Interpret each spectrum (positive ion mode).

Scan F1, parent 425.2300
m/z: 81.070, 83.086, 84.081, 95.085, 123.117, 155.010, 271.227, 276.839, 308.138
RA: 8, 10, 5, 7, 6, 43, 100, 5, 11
Tentative composition C19H38O8P+. Class: Glycerophospholipids. Eluted at 266 s.
Assigned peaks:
- m/z 81.070 C6H9+
- m/z 83.086 C6H11+
- m/z 95.085 C7H11+
- m/z 123.117 C9H15+
- m/z 155.010 C3H8O5P+
- m/z 271.227 C16H31O3+

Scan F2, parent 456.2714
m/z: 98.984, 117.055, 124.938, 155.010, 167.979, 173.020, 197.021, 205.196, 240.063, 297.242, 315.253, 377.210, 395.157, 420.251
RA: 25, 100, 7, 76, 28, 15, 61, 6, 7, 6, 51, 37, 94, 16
Precursor loses 2 H2O to 420.251, C2H8NO4P to 315.253. Fragments with one fitting formula: 117.055 C5H9O3+. No formula scored well. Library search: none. Eluted at 270 s.

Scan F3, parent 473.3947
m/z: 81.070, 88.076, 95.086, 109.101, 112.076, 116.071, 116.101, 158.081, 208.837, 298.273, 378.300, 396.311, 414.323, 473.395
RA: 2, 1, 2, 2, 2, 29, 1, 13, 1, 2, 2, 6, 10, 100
Tentative composition C26H53N2O5+. Eluted at 272 s.
Assigned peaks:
- m/z 81.070 C6H9+
- m/z 88.076 C4H10NO+
- m/z 95.086 C7H11+
- m/z 109.101 C8H13+
- m/z 112.076 C6H10NO+
- m/z 116.071 C5H10NO2+
- m/z 158.081 C7H12NO3+
- m/z 298.273 C18H36NO2+
- m/z 378.300 C23H40NO3+
- m/z 396.311 C23H42NO4+
- m/z 414.323 C23H44NO5+
- m/z 473.395 C26H53N2O5+ (precursor)

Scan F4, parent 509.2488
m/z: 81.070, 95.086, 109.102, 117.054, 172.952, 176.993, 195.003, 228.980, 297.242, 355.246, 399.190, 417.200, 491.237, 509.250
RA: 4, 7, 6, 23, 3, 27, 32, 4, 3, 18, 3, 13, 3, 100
Fragments with one fitting formula: 117.054 C5H9O3+, 109.102 C8H13+, 95.086 C7H11+, 81.070 C6H9+. No formula scored well. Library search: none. Eluted at 272 s.

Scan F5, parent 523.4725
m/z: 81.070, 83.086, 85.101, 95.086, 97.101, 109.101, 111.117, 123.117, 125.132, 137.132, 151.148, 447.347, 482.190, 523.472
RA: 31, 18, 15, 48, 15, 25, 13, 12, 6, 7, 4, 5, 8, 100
Tentative composition C33H63O4+. Eluted at 273 s.
Assigned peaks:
- m/z 81.070 C6H9+
- m/z 83.086 C6H11+
- m/z 85.101 C6H13+
- m/z 95.086 C7H11+
- m/z 97.101 C7H13+
- m/z 109.101 C8H13+
- m/z 111.117 C8H15+
- m/z 123.117 C9H15+
- m/z 125.132 C9H17+
- m/z 137.132 C10H17+
- m/z 151.148 C11H19+
- m/z 523.472 C33H63O4+ (precursor)

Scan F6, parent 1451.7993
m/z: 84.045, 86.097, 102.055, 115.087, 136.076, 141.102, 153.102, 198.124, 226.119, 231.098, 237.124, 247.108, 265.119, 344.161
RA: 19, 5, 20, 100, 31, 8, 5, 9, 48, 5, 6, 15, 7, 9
Fragments with one fitting formula: 153.102 C8H13N2O+, 141.102 C7H13N2O+, 136.076 C8H10NO+, 115.087 C5H11N2O+, 102.055 C4H8NO2+, 86.097 C5H12N+, 84.045 C4H6NO+. Often a marker: 136.076 (tyrosine immonium), 84.045 (glutamate or glutamine fragment); isomers are possible. No formula scored well. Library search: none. Eluted at 286 s.

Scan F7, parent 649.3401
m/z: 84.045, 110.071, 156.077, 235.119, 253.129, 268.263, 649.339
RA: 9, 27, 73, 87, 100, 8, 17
Fragments with one fitting formula: 156.077 C6H10N3O2+, 110.071 C5H8N3+, 84.045 C4H6NO+. Often a marker: 110.071 (histidine immonium); isomers are possible. Formula candidates: C27H49N6O12+ (score 0.19, explains 97%). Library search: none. Eluted at 287 s.

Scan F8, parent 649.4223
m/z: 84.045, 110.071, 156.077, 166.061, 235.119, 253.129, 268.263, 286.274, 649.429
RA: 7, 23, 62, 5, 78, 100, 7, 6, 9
Fragments with one fitting formula: 156.077 C6H10N3O2+, 110.071 C5H8N3+, 84.045 C4H6NO+. Often a marker: 110.071 (histidine immonium); isomers are possible. No formula scored well. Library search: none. Eluted at 290 s.

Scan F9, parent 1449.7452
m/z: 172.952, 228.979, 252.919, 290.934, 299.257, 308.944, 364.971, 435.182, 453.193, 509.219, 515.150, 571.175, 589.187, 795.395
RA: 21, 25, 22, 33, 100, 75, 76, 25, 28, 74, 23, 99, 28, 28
No formula scored well. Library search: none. Eluted at 291 s.

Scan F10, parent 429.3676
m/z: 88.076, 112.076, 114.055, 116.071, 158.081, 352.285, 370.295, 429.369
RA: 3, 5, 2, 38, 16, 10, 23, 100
Tentative composition C24H49N2O4+. Eluted at 292 s.
Assigned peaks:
- m/z 88.076 C4H10NO+
- m/z 112.076 C6H10NO+
- m/z 114.055 C5H8NO2+
- m/z 116.071 C5H10NO2+
- m/z 158.081 C7H12NO3+
- m/z 352.285 C21H38NO3+
- m/z 370.295 C21H40NO4+
- m/z 429.369 C24H49N2O4+ (precursor)

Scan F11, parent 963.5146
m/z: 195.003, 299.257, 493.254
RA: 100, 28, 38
Tentative composition C42H86NaO18P2+. Class: Glycerophospholipids. Eluted at 293 s.
Assigned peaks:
- m/z 195.003 C3H9NaO6P+
- m/z 299.257 C18H35O3+

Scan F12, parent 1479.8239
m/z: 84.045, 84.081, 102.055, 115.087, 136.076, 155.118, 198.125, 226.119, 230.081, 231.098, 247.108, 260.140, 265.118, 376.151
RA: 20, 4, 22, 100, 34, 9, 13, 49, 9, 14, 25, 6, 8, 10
Tentative composition C73H113N12O20+. What was isolated is the M+2 isotope of that ion. Eluted at 294 s.

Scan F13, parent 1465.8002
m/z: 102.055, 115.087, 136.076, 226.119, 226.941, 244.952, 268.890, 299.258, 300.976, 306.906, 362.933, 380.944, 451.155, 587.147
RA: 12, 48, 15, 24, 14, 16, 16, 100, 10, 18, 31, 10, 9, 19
Tentative composition C72H111N12O20+. What was isolated is the M+2 isotope of that ion. Eluted at 295 s.

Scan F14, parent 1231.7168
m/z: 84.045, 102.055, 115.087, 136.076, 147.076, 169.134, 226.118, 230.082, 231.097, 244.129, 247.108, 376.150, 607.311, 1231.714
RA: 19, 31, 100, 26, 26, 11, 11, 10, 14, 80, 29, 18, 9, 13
Fragments with one fitting formula: 169.134 C9H17N2O+, 147.076 C5H11N2O3+, 136.076 C8H10NO+, 115.087 C5H11N2O+, 102.055 C4H8NO2+, 84.045 C4H6NO+. Often a marker: 136.076 (tyrosine immonium), 84.045 (glutamate or glutamine fragment); isomers are possible. No formula scored well. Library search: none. Eluted at 297 s.

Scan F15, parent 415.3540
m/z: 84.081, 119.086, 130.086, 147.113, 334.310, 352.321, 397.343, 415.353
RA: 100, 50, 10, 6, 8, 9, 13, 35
C23H47N2O4+; most likely C23H46N2O4 as [M+H]+. No structure assigned. Class: Carboxylic acids and derivatives. Eluted at 297 s.
Assigned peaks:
- m/z 84.081 C5H10N+
- m/z 119.086 C9H11+
- m/z 130.086 C6H12NO2+
- m/z 147.113 C6H15N2O2+
- m/z 334.310 C22H40NO+
- m/z 352.321 C22H42NO2+
- m/z 397.343 C23H45N2O3+
- m/z 415.353 C23H47N2O4+ (precursor)
Ranked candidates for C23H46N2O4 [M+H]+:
- CCCCCCCCCCCCCCC(O)CC(=O)NC(CCCCN)C(=O)O (30%)
- not listed (70%)

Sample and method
Organism or sample type: Bacillus subtilis
Instrument: Q-Exactive
This injection: genotype: surfactin (srf) knockout
Project: SystemWide MS course MZmine-GNPS tutorial Test Data
